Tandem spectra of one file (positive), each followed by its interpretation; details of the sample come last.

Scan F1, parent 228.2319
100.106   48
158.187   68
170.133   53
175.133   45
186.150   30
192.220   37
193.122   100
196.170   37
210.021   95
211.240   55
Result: Best ion formula, uncertain: C14H30NO+. This scan alone may not settle the call. Some main peaks are unassigned, so the spectrum may be mixed. Retention 9.5 min.

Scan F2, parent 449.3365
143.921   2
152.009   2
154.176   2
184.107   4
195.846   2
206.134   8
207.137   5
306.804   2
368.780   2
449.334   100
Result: Best ion formula, uncertain: C24H46N2NaO4+. This ion alone may not settle the call. Retention 10.1 min.

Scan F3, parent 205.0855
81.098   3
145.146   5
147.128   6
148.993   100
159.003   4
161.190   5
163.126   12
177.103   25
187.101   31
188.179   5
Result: Best ion formula, uncertain: C12H13O3+. This scan alone may not settle the call. Some main peaks are unassigned, so the spectrum may be mixed. Retention 9.8 min.

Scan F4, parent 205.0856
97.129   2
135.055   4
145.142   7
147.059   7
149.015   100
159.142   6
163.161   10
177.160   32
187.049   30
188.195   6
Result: The ion is C12H13O3+. This scan alone may not settle the call. Some main peaks are unassigned, so the spectrum may be mixed. Retention 9.4 min.

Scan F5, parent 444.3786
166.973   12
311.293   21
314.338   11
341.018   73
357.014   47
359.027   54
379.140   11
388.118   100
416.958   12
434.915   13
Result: Likely siloxane background ion. This scan alone may not settle the call. Confidence 0.93. Retention 10.3 min.

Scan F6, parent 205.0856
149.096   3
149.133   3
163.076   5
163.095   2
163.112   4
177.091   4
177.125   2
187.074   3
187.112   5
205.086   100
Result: Best ion formula, uncertain: C12H13O3+. Retention 9.1 min.

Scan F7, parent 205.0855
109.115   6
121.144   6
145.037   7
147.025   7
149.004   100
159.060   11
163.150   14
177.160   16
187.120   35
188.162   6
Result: The ion is C12H13O3+. This scan alone may not settle the call. Some main peaks are unassigned, so the spectrum may be mixed. Retention 9.6 min.

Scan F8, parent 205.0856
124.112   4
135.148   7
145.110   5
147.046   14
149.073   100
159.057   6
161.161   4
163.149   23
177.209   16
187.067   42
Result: Best ion formula, uncertain: C12H13O3+. This scan alone may not settle the call. Some main peaks are unassigned, so the spectrum may be mixed. Retention 8.6 min.

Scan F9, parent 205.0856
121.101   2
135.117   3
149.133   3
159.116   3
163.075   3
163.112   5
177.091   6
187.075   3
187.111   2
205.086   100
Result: Best ion formula, uncertain: C12H13O3+. Retention 8.6 min.

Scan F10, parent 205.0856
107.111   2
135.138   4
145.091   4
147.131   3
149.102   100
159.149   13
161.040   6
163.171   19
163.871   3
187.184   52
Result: Best ion formula, uncertain: C12H13O3+. This scan alone may not settle the call. Some main peaks are unassigned, so the spectrum may be mixed. Retention 9.1 min.

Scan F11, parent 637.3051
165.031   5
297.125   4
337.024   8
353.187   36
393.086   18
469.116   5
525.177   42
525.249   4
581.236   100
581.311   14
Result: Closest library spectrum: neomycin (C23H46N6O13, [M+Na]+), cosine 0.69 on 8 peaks; too weak to name it. Retention 9.1 min.

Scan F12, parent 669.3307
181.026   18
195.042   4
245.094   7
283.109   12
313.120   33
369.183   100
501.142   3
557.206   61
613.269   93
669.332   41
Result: Ranked ion formulas (unconfirmed): C41H46N2NaO5+ 0.23. Neutral losses: C4H8 to 613.269. Retention 9.0 min.

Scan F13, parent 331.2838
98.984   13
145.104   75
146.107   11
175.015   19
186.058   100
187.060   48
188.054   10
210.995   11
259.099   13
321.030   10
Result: Best ion formula, uncertain: C19H39O4+. This scan alone may not settle the call. Retention 9.6 min.

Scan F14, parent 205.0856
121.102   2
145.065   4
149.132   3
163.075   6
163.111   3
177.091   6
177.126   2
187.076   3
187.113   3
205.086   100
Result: Best ion formula, uncertain: C12H13O3+. Confidence 0.80. Retention 10.4 min.
Fragment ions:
121.102 = C9H13+ loss of C3O3
145.065 = C10H9O+ loss of C2H4O2
163.075 = C10H11O2+ loss of C2H2O
177.091 = C11H13O2+ loss of CO
187.076 = C12H11O2+ loss of H2O
205.086 = C12H13O3+ precursor

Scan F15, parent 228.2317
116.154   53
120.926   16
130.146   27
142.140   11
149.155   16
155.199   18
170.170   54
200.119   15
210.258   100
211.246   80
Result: Best ion formula, uncertain: C14H30NO+. This scan alone may not settle the call. Some main peaks are unassigned, so the spectrum may be mixed. Retention 10.1 min.

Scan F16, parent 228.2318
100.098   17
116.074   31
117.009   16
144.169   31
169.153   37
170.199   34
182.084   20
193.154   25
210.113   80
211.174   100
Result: Best ion formula, uncertain: C14H30NO+. This scan alone may not settle the call. Retention 9.3 min.

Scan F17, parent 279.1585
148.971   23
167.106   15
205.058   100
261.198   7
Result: Best ion formula, uncertain: C16H23O4+. This scan alone may not settle the call. Some main peaks are unassigned, so the spectrum may be mixed. Retention 10.2 min.

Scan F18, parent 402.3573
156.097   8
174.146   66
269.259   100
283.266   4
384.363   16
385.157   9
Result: The ion is C23H48NO4+. This scan alone may not settle the call. Some main peaks are unassigned, so the spectrum may be mixed. Retention 10.3 min.

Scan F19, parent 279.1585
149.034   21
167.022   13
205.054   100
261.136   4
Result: Best ion formula, uncertain: C16H23O4+. This scan alone may not settle the call. Some main peaks are unassigned, so the spectrum may be mixed. Retention 10.4 min.

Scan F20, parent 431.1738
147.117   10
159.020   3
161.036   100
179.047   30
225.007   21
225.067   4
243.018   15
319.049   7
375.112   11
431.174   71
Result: Best ion formula, uncertain: C20H33O6P2+. Confidence 0.52. Retention 10.0 min.
Fragment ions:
147.117 = C11H15+
161.036 = C6H10O3P+
225.007 = C6H11O5P2+
243.018 = C6H13O6P2+
319.049 = C12H17O6P2+
375.112 = C16H25O6P2+ loss of C4H8
431.174 = C20H33O6P2+ precursor
Chance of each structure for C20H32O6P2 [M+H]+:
18% COP1OCC2(CO1)COP(Oc1ccc(C(C)(C)C)cc1C(C)(C)C)OC2 (in silico)
82% none of these

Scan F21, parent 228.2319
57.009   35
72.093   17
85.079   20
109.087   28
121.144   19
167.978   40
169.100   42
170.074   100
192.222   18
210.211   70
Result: Best ion formula, uncertain: C14H30NO+. This scan alone may not settle the call. Some main peaks are unassigned, so the spectrum may be mixed. Retention 8.6 min.

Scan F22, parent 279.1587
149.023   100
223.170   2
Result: C16H23O4+; most likely C16H22O4 as [M+H]+. No structure assigned. Likely class: Benzene and substituted derivatives. Confidence 0.90. Retention 9.8 min.
Fragment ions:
149.023 = C8H5O3+
Chance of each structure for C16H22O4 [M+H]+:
30% Dibutyl phthalate, CCCCOC(=O)c1ccccc1C(=O)OCCCC
5% Diisobutyl phthalate, CC(C)COC(=O)c1ccccc1C(=O)OCC(C)C
5% Octyl hydrogen phthalate, CCCCCCCCOC(=O)c1ccccc1C(=O)O
60% none of these

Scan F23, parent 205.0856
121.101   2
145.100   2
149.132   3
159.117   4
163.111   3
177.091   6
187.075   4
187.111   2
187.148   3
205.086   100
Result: Best ion formula, uncertain: C12H13O3+. Retention 8.9 min.

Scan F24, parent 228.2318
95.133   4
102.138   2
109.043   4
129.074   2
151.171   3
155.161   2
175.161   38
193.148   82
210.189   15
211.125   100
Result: The ion is C14H30NO+. This scan alone may not settle the call. Some main peaks are unassigned, so the spectrum may be mixed. Retention 9.7 min.

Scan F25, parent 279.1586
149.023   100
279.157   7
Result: C16H23O4+; most likely C16H22O4 as [M+H]+. No structure assigned. Likely class: Benzene and substituted derivatives. Confidence 0.86. Retention 9.0 min.
Fragment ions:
149.023 = C8H5O3+
279.157 = C16H23O4+ precursor
Chance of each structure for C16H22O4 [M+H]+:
34% Dibutyl phthalate, CCCCOC(=O)c1ccccc1C(=O)OCCCC
5% Diisobutyl phthalate, CC(C)COC(=O)c1ccccc1C(=O)OCC(C)C
5% Octyl hydrogen phthalate, CCCCCCCCOC(=O)c1ccccc1C(=O)O
56% none of these

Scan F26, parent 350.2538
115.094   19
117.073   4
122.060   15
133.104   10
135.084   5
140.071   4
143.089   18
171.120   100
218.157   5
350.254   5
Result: Ranked ion formulas (unconfirmed): C21H36NOS+ 0.08. Retention 8.7 min.

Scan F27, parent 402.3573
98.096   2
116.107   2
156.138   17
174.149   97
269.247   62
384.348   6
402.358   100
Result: C23H48NO4+; most likely C23H47NO4 as [M+H]+. No structure assigned. This scan alone may not settle the call. Confidence 0.87. Retention 10.3 min.
Fragment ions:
156.138 = C9H18NO+
174.149 = C9H20NO2+
269.247 = C17H33O2+
384.348 = C23H46NO3+ loss of H2O
402.358 = C23H48NO4+ precursor

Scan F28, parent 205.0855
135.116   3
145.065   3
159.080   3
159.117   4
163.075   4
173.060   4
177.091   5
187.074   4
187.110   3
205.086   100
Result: Best ion formula, uncertain: C12H13O3+. Confidence 0.80. Retention 9.8 min.
Fragment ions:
145.065 = C10H9O+ loss of C2H4O2
159.080 = C11H11O+ loss of CH2O2
163.075 = C10H11O2+ loss of C2H2O
173.060 = C11H9O2+ loss of CH4O
177.091 = C11H13O2+ loss of CO
205.086 = C12H13O3+ precursor

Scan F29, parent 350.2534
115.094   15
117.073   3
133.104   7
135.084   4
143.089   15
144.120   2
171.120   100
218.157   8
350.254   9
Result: Ranked ion formulas (unconfirmed): C21H36NOS+ 0.43. Retention 9.1 min.

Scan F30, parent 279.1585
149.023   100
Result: C16H23O4+; most likely C16H22O4 as [M+H]+. No structure assigned. Likely class: Benzene and substituted derivatives. Confidence 0.88. Retention 10.2 min.
Fragment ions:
149.023 = C8H5O3+
Chance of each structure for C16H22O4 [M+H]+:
16% Diisobutyl phthalate, CC(C)COC(=O)c1ccccc1C(=O)OCC(C)C
6% Dibutyl phthalate, CCCCOC(=O)c1ccccc1C(=O)OCCCC
6% Octyl hydrogen phthalate, CCCCCCCCOC(=O)c1ccccc1C(=O)O
72% none of these

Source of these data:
Sample origin: Homo sapiens
Instrument: LTQ Velos ETD
Sample metadata: method: LC-MS/MS lipidomics, positive mode; clinical group: reference population, no known metabolic disease; material: cerebrospinal fluid
Data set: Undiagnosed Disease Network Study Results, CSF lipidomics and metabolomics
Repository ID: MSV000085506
